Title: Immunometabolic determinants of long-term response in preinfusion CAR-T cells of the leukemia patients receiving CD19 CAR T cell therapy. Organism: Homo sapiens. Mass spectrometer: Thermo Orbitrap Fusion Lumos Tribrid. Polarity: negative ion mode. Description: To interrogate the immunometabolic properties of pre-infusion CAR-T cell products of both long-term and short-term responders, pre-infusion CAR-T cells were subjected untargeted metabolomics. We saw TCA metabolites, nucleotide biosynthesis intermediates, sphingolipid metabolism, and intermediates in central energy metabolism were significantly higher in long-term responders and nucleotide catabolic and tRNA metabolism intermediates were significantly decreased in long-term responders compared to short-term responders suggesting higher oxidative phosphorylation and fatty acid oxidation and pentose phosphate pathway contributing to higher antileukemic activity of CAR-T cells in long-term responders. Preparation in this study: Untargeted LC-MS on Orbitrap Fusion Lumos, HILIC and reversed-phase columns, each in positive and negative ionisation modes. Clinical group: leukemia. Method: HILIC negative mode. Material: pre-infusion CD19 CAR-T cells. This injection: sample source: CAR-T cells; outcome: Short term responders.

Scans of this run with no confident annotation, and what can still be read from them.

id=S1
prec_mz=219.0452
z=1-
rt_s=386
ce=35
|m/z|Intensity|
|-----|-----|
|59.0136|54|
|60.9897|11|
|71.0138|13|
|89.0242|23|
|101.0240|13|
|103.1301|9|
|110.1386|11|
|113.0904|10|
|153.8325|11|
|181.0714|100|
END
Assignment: [M+Cl]- of C6H14O6; probably Mannitol, OCC(O)C(O)C(O)C(O)CO or a near isomer. What was isolated is the M+2 isotope of that ion. Estimated probability 0.73.

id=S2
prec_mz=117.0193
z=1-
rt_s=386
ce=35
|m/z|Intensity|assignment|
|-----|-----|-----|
|59.0135|39|C2H3O2- loss of C2H2O2|
|73.0291|92|C3H5O2- loss of CO2|
|75.0084|22|C2H3O3- loss of C2H2O|
|99.0083|9|C4H3O3- loss of H2O|
|99.9254|100||
|117.0189|20|C4H5O4- (precursor)|
END
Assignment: Tentatively Succinic acid, O=C(O)CCC(=O)O (C4H6O4, [M-H]-). Estimated probability 0.63. The spectrum may be mixed.
Ranked candidates for C4H6O4 [M-H]-: 0.63 Succinic acid, O=C(O)CCC(=O)O; 0.37 other

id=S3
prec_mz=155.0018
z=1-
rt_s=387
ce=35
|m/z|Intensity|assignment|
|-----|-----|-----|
|59.0135|100|C2H3O2- loss of CH4O3S|
END
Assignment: Ion formula probably C3H7O5S-. The call may need more than this one scan. Estimated probability 0.84.
Ranked candidates for C3H8O5S [M-H]-: 0.45 LLQ, O=S(=O)(O)CC(O)CO; 0.03 2,2-dihydroxypropane-1-sulfonic acid, CC(O)(O)CS(=O)(=O)O; 0.52 other

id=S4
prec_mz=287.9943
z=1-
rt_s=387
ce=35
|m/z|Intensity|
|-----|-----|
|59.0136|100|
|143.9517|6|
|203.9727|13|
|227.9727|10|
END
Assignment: Tentative formulas, best first: C8H8N3O5P2- (score 0.62, explains 89%). The first would be C8H9N3O5P2 as [M-H]-. Under C8H8N3O5P2-: assigned ions: 227.9727 C6H4N3O3P2-, 203.9727 C4H4N3O3P2-, 59.0136 C2H3O2-.

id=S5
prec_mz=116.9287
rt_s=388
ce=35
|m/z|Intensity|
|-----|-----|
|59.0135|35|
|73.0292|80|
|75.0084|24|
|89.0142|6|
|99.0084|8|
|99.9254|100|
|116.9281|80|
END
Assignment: No annotation. The spectrum may be mixed.

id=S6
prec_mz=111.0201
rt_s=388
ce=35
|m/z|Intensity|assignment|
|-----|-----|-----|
|54.0288|3||
|55.0187|6|C3H3O- loss of CN2O|
|67.0186|6||
|67.0299|4|C3H3N2- loss of CO2|
|83.0246|4|C3H3N2O- loss of CO|
|111.0196|100|C4H3N2O2- (precursor)|
END
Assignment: Likely formula C4H4N2O2 ([M-H]-, ion C4H3N2O2-). Estimated probability 0.89.
Ranked candidates for C4H4N2O2 [M-H]-: 0.06 1-oxa-6,7-diazaspiro[2.4]hept-4-en-2-one, O=C1OC12C=CNN2; 0.04 3H-imidazole-4-carboxylic acid, O=C(O)c1c[nH]cn1; 0.04 6-hydroxy-4H-pyridazin-3-one, O=C1CC=C(O)N=N1; 0.03 1H-pyrazole-5-carboxylic acid, O=C(O)c1cc[nH]n1; 0.83 other

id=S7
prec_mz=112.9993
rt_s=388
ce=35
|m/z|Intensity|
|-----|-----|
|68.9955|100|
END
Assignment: Ion formula probably C3HN2O3-. This scan alone may not settle the call. Some main peaks are unassigned, so the spectrum may be mixed. The spectrum may be mixed.

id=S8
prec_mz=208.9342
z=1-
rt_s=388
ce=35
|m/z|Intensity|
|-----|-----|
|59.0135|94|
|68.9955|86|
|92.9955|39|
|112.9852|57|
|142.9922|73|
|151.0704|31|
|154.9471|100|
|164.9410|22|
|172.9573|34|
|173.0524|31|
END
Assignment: Precursor loses HCl to 172.9573.

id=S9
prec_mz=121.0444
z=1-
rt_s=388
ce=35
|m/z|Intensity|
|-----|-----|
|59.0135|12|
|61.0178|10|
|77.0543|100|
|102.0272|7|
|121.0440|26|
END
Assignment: Precursor loses CO2 to 77.0543.

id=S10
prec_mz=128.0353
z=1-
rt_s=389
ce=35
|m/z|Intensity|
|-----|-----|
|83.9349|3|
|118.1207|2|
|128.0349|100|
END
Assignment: The ion is C5H6NO3-. This scan alone may not settle the call.

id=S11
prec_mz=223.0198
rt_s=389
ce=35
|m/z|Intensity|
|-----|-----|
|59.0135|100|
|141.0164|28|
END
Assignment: Reads as salt cluster ion (C6H9O6Na2-). Estimated probability 0.97.

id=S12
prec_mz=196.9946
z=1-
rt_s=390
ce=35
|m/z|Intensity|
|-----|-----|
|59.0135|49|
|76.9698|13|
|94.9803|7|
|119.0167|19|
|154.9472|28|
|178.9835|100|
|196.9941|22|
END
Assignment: Precursor loses H2O to 178.9835, C3H6 to 154.9472. Tentative formulas, best first: C5H9O4S2- (score 0.82, explains 88%). The first would be C5H10O4S2 as [M-H]-. Under C5H9O4S2-: assigned ions: 178.9835 C5H7O3S2-, 154.9472 C2H3O4S2-, 119.0167 C4H7O2S-, 94.9803 CH3O3S-, 76.9698 CHO2S-, 59.0135 C2H3O2-.

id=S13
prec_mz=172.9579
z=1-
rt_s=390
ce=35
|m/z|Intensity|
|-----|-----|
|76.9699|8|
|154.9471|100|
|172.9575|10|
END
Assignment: Reads as inorganic or metal-containing ion. This scan alone may not settle the call. Estimated probability 0.78.

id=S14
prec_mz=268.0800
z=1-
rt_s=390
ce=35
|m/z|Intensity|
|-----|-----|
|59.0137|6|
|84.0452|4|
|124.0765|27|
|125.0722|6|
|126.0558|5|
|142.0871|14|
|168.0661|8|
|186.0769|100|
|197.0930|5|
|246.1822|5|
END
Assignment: Fragments with one fitting formula: 168.0661 C8H10NO3-, 142.0871 C7H12NO2-, 126.0558 C6H8NO2-, 124.0765 C7H10NO-, 59.0137 C2H3O2-.

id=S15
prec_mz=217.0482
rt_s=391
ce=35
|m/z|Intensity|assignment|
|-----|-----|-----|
|59.0135|100|C2H3O2- loss of C4H11ClO4|
|119.0166|19||
|174.9918|32||
|181.0710|5|C6H13O6- loss of HCl|
END
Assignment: [M+Cl]- of C6H14O6; probably Mannitol, OCC(O)C(O)C(O)C(O)CO or a near isomer. Likely class: Organooxygen compounds. Another ion of the same compound would help confirm this. Estimated probability 0.78.

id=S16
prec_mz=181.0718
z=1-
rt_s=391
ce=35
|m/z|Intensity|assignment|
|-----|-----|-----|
|59.0135|100|C2H3O2- loss of C4H10O4|
|60.0168|54||
|71.0135|75|C3H3O2- loss of C3H10O4|
|72.0169|65||
|74.0325|15||
|89.0240|33|C3H5O3- loss of C3H8O3|
|90.0274|32||
|101.0240|35|C4H5O3- loss of C2H8O3|
|102.0274|51||
|164.0641|18||
END
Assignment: [M-H]- of C6H14O6; probably Mannitol, OCC(O)C(O)C(O)C(O)CO or a near isomer. Likely class: Organooxygen compounds. Estimated probability 0.80.
Ranked candidates for C6H14O6 [M-H]-: 0.80 Mannitol, OCC(O)C(O)C(O)C(O)CO; 0.03 2-(hydroxymethyl)pentane-1,2,3,4,5-pentol, OCC(O)C(O)C(O)(CO)CO; 0.17 other

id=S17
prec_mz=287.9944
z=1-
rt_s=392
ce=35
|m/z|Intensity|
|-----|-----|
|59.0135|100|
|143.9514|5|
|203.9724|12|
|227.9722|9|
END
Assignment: Tentative formulas, best first: C8H8N3O5P2- (score 0.70, explains 63%). The first would be C8H9N3O5P2 as [M-H]-. Under C8H8N3O5P2-: fragments: 227.9722 C6H4N3O3P2-, 203.9724 C4H4N3O3P2-, 59.0135 C2H3O2-.

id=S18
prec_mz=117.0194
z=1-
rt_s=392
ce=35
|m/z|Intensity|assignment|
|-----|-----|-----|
|59.0135|53|C2H3O2- loss of C2H2O2|
|71.0499|5||
|73.0292|100|C3H5O2- loss of CO2|
|75.0085|36|C2H3O3- loss of C2H2O|
|90.0177|4||
|99.0084|10|C4H3O3- loss of H2O|
|99.9255|11||
|117.0190|21|C4H5O4- (precursor)|
END
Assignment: Tentatively Succinic acid, O=C(O)CCC(=O)O (C4H6O4, [M-H]-). Estimated probability 0.63.
Ranked candidates for C4H6O4 [M-H]-: 0.63 Succinic acid, O=C(O)CCC(=O)O; 0.37 other

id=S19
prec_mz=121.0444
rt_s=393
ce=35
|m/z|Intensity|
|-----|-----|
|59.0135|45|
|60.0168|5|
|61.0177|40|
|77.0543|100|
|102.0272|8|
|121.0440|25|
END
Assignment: Precursor loses CO2 to 77.0543.

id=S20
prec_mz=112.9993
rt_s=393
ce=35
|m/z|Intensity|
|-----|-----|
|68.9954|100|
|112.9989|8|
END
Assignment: The ion is C3HN2O3-. Some main peaks are unassigned, so the spectrum may be mixed. The spectrum may be mixed.

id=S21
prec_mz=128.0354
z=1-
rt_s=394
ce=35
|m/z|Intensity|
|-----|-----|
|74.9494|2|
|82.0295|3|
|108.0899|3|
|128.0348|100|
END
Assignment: The ion is C5H6NO3-.

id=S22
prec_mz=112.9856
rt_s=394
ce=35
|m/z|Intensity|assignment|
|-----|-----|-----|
|68.9954|100|CF3- loss of CO2|
END
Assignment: [M-H]- of C2HF3O2; a weak lead is Trifluoroacetic acid, O=C(O)C(F)(F)F or something close to it. Likely class: Carboxylic acids and derivatives. Estimated probability 0.52. The spectrum may be mixed.
Ranked candidates for C2HF3O2 [M-H]-: 0.49 Trifluoroacetic acid, O=C(O)C(F)(F)F; 0.51 other

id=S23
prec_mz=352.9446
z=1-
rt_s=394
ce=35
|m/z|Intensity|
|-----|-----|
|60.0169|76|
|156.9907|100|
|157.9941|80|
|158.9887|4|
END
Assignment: Reads as salt cluster ion (C6H12O10PK2-). This scan alone may not settle the call. Estimated probability 0.91.

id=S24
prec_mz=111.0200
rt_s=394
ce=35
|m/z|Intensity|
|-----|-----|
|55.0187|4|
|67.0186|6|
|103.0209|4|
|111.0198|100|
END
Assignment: Likely formula C4H4N2O2 ([M-H]-, ion C4H3N2O2-).

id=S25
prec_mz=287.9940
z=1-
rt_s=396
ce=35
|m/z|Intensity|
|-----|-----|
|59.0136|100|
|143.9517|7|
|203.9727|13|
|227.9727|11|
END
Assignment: Precursor loses C2H4O2 to 227.9727. Fragments with one fitting formula: 59.0136 C2H3O2-. Tentative formulas, best first: C8H6N3O7S- (score 0.17, explains 87%); C8H8N3O5P2- (score 0.13, explains 87%).

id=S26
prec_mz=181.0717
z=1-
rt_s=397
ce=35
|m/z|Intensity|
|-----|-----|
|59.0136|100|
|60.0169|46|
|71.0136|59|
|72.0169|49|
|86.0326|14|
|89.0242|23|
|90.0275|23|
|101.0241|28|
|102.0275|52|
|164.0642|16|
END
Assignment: [M-H]- of C6H14O6; probably Mannitol, OCC(O)C(O)C(O)C(O)CO or a near isomer. Some main peaks are unassigned, so the spectrum may be mixed.

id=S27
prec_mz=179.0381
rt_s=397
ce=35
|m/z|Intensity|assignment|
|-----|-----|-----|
|59.0135|100|C2H3O2- loss of C4H8O2S|
END
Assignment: Ion formula probably C6H11O4S-. Estimated probability 0.54.

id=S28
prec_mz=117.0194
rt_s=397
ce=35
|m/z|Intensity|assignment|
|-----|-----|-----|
|59.0135|60|C2H3O2- loss of C2H2O2|
|73.0291|100|C3H5O2- loss of CO2|
|75.0084|39|C2H3O3- loss of C2H2O|
|99.0083|9|C4H3O3- loss of H2O|
|99.9254|26||
|117.0190|19|C4H5O4- (precursor)|
END
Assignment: Tentatively Succinic acid, O=C(O)CCC(=O)O (C4H6O4, [M-H]-). Estimated probability 0.63.
Ranked candidates for C4H6O4 [M-H]-: 0.63 Succinic acid, O=C(O)CCC(=O)O; 0.37 other

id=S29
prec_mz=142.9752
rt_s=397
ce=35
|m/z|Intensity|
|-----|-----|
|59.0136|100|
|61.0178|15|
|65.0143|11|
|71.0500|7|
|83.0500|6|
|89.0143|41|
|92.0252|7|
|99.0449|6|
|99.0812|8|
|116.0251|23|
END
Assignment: Fragments with one fitting formula: 59.0136 C2H3O2-. The spectrum may be mixed.

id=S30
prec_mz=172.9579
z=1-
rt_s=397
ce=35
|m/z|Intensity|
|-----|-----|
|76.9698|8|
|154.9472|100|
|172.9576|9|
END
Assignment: Precursor loses H2O to 154.9472. Tentative formulas, best first: C5H2ClN2OS- (score 0.43, explains 54%).
